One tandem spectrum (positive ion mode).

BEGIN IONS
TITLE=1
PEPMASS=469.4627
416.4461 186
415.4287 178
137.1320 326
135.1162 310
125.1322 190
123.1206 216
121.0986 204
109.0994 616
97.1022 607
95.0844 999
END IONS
Ion formula probably C30H61O3+. This scan alone may not settle the call. Observed at 531 s.

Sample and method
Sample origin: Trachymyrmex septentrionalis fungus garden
Acquired on: maXis
Sample metadata: extract: dichloromethane-methanol 2:1; material: fungus garden; method: reverse phase C18, ESI positive, maXis Q-TOF; latitude and longitude as deposited: 35.86 N, 78.76 W
Dataset: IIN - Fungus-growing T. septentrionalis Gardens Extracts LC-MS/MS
